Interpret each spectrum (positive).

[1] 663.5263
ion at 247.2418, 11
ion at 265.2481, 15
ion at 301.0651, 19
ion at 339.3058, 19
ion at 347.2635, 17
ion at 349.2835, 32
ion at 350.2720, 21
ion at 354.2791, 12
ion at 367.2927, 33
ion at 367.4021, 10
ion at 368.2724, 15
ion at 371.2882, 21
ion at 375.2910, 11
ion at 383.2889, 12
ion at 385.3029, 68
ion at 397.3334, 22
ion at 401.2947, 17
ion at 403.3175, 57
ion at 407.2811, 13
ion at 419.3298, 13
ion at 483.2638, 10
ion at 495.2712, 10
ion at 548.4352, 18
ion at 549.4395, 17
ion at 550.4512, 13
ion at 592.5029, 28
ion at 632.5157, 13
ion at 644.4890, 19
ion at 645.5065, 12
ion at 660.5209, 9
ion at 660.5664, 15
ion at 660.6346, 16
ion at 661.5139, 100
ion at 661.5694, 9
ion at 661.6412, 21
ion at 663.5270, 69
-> Tentative composition C37H72N2NaO6+. Another ion of the same compound would help confirm this. It comes off at 11.9 min.

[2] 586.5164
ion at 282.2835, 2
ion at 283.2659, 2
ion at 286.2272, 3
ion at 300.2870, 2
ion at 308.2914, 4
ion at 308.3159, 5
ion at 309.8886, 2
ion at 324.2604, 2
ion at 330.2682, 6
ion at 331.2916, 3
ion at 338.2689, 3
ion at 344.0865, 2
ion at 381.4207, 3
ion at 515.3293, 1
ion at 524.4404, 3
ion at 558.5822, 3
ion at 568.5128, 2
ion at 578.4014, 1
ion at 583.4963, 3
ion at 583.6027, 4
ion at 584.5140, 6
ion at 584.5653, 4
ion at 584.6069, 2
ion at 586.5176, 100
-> Composition C36H69NNaO3+; not identified further. Another ion of the same compound would help confirm this. It comes off at 12.0 min.

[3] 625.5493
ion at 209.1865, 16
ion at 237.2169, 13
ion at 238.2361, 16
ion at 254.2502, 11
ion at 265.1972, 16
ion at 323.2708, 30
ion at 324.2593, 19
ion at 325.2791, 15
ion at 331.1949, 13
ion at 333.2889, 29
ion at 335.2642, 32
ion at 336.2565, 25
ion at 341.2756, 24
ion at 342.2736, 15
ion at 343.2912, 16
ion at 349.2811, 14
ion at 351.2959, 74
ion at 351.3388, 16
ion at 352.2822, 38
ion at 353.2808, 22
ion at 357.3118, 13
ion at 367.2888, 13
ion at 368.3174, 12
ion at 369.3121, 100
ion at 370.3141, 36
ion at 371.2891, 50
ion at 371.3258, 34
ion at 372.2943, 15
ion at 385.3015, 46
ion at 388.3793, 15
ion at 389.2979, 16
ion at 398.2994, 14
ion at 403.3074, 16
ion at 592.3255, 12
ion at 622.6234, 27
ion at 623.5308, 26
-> Tentative composition C37H73N2O5+. It comes off at 12.0 min.

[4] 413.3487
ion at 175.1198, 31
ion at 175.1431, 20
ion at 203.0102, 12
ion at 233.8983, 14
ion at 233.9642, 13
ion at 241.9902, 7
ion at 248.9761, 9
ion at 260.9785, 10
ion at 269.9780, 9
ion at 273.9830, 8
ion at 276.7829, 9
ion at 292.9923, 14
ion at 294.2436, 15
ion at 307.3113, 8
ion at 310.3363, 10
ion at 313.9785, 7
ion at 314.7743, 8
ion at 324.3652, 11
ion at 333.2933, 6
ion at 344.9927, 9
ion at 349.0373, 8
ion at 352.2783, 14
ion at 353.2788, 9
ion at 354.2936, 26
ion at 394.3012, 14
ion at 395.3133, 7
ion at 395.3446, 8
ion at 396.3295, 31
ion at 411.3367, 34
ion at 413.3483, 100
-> Tentative composition C22H45N4O3+. This scan alone may not settle the call. It comes off at 12.2 min.

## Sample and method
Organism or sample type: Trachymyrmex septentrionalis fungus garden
Acquired on: maXis
Extract: dichloromethane/methanol
Method: C18 reversed phase, ESI, maXis Q-TOF
Material: fungus garden
Study: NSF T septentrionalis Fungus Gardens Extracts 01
